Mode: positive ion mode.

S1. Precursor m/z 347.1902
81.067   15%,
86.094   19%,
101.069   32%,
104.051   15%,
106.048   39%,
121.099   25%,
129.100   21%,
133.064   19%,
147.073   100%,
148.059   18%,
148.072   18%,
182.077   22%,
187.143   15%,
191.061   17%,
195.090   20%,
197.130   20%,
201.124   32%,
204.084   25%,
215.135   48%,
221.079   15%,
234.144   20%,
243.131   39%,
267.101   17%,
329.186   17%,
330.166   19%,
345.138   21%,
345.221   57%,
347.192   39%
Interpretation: Best ion formula, uncertain: C14H27N4O6+. This scan alone may not settle the call. RT 52 s.

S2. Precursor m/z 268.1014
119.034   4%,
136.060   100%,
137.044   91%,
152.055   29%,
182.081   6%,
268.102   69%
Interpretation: [M+H]+ of C10H13N5O4, probably Adenosine, Nc1ncnc2c1ncn2C1OC(CO)C(O)C1O. Class: Purine nucleosides. (p = 0.85). RT 52 s.
Structure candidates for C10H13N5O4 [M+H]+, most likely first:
Adenosine, Nc1ncnc2c1ncn2C1OC(CO)C(O)C1O, p=0.85
not listed, p=0.15

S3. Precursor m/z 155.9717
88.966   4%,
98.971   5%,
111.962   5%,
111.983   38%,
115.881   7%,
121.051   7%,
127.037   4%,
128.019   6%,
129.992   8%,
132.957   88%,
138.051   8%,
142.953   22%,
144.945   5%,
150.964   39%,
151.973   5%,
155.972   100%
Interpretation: Reads as inorganic or metal-containing ion. (p = 0.80). RT 52 s.

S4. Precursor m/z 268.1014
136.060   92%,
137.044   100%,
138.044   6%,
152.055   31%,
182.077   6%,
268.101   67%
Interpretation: [M+H]+ of C10H13N5O4, probably Adenosine, Nc1ncnc2c1ncn2C1OC(CO)C(O)C1O. Class: Purine nucleosides. (p = 0.85). RT 54 s.
Peak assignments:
m/z 136.060 C4H10NO4+
m/z 152.055 C5H6N5O+
m/z 268.101 C10H14N5O4+ precursor
Structure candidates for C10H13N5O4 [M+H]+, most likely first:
Adenosine, Nc1ncnc2c1ncn2C1OC(CO)C(O)C1O, p=0.85
not listed, p=0.15

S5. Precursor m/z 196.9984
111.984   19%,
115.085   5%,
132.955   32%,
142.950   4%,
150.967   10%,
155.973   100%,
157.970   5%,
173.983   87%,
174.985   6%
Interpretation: Reads as inorganic or metal-containing ion. (p = 0.80). RT 55 s.

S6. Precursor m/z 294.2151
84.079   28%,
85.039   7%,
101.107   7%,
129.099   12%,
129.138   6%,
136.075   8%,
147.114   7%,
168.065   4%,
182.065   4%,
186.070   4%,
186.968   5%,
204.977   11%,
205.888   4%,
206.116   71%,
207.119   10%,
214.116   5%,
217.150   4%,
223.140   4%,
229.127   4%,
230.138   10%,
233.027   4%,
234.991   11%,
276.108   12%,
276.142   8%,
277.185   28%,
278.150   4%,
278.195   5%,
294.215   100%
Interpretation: Best ion formula, uncertain: C16H28N3O2+. This scan alone may not settle the call. RT 55 s.

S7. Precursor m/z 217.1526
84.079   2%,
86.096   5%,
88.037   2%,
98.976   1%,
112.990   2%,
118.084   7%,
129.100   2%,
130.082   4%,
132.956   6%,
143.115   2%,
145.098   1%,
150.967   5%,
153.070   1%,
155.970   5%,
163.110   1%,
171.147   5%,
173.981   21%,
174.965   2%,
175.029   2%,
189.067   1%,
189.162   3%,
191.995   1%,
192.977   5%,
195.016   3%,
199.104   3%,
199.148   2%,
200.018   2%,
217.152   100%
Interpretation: Neutral losses: CH2O2 to 171.147. Fragments with one fitting formula: 86.096 C5H12N+, 84.079 C5H10N+. Possible markers: 86.096 (leucine or isoleucine immonium). RT 56 s.

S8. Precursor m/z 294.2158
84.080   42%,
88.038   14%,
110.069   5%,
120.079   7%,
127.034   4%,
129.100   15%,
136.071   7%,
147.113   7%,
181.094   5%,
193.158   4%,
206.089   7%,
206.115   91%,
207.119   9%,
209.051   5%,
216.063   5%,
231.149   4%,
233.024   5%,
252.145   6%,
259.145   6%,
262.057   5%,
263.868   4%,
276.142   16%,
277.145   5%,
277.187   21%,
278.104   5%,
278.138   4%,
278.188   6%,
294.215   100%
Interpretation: Best ion formula, uncertain: C16H28N3O2+. This scan alone may not settle the call. RT 56 s.

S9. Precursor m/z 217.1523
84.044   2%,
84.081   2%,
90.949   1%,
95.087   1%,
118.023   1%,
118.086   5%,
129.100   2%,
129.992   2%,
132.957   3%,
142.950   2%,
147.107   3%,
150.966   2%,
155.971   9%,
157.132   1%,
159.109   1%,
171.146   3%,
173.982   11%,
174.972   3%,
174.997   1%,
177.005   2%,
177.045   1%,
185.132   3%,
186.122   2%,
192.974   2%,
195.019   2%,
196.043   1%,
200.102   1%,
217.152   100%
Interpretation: Best ion formula, uncertain: C10H21N2O3+. This scan alone may not settle the call. RT 57 s.

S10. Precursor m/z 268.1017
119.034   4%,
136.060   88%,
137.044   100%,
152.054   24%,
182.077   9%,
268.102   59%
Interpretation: [M+H]+ of C10H13N5O4, probably Adenosine, Nc1ncnc2c1ncn2C1OC(CO)C(O)C1O. Class: Purine nucleosides. (p = 0.85). RT 57 s.
Peak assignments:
m/z 136.060 C4H10NO4+
m/z 137.044 C5H5N4O+
m/z 268.102 C10H14N5O4+ precursor
Structure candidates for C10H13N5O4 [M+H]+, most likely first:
Adenosine, Nc1ncnc2c1ncn2C1OC(CO)C(O)C1O, p=0.85
not listed, p=0.15

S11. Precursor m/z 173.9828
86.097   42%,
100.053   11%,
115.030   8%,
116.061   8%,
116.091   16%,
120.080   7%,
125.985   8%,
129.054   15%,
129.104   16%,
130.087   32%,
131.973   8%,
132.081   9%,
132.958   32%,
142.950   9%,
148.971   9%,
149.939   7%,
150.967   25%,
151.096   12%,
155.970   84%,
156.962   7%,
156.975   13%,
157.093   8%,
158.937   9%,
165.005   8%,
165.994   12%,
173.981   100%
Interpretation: Unassigned. RT 57 s.

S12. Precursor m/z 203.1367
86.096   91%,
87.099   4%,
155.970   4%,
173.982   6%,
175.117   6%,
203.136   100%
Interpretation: C9H19N2O3+; most likely C9H18N2O3 as [M+H]+. No structure assigned. This scan alone may not settle the call. (p = 0.78). RT 58 s.
Peak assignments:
m/z 86.096 C5H12N+
m/z 203.136 C9H19N2O3+ precursor
Structure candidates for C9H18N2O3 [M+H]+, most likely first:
H-Beta-Ala-Leu-OH, CC(C)CC(NC(=O)CCN)C(=O)O, p=0.12
Ala-Ile, CCC(C)C(NC(=O)C(C)N)C(=O)O, p=0.10
Ala-Leu, CC(C)CC(NC(=O)C(C)N)C(=O)O, p=0.05
not listed, p=0.73

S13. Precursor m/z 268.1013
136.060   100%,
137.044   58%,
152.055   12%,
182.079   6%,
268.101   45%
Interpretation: [M+H]+ of C10H13N5O4, probably Adenosine, Nc1ncnc2c1ncn2C1OC(CO)C(O)C1O. Class: Purine nucleosides. (p = 0.85). RT 58 s.
Peak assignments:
m/z 137.044 C5H5N4O+
m/z 152.055 C5H6N5O+
m/z 268.101 C10H14N5O4+ precursor
Structure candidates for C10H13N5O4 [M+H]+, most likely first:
Adenosine, Nc1ncnc2c1ncn2C1OC(CO)C(O)C1O, p=0.85
not listed, p=0.15

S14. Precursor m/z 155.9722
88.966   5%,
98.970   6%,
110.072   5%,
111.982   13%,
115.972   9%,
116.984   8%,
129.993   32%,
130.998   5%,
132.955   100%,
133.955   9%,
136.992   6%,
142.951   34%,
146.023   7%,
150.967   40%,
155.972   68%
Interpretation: Reads as inorganic or metal-containing ion. (p = 0.80). RT 58 s.

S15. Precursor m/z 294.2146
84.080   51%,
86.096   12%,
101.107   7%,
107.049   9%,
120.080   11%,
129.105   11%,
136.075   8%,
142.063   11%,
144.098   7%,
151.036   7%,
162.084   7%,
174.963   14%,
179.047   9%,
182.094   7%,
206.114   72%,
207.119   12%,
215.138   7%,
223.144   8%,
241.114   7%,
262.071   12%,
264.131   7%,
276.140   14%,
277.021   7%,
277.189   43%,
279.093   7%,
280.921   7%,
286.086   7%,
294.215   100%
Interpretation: Best ion formula, uncertain: C16H28N3O2+. This scan alone may not settle the call. RT 58 s.

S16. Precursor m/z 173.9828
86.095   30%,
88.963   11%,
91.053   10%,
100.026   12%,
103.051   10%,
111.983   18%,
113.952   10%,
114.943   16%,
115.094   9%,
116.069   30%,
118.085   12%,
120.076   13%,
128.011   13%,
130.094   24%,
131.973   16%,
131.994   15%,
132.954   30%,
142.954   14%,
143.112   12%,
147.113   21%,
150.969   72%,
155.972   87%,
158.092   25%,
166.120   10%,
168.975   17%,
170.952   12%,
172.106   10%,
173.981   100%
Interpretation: Neutral losses: H2O to 155.972, C2H2O to 131.973. RT 59 s.

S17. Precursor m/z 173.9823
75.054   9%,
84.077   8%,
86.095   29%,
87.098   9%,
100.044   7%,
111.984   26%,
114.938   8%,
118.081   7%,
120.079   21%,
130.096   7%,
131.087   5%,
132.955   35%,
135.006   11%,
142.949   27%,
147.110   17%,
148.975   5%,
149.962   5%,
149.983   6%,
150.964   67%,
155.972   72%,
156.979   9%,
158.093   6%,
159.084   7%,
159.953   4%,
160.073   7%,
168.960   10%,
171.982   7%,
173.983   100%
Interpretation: Neutral losses: H2O to 155.972. RT 60 s.

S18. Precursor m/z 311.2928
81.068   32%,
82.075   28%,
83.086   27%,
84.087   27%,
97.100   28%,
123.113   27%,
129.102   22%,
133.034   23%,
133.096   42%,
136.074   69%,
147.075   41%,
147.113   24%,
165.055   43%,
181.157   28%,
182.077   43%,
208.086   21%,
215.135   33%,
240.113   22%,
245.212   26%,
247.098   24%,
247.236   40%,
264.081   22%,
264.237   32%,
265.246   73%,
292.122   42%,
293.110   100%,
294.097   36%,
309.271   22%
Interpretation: Fragments with one fitting formula: 97.100 C7H13+, 83.086 C6H11+. RT 60 s.

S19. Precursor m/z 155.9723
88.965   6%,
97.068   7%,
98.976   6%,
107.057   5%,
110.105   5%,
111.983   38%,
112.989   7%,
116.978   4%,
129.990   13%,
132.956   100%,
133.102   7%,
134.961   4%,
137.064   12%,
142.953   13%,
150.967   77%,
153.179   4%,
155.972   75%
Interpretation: Reads as inorganic or metal-containing ion. (p = 0.80). RT 61 s.

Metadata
Sample origin: Mus musculus
Mass spectrometer: maXis
Study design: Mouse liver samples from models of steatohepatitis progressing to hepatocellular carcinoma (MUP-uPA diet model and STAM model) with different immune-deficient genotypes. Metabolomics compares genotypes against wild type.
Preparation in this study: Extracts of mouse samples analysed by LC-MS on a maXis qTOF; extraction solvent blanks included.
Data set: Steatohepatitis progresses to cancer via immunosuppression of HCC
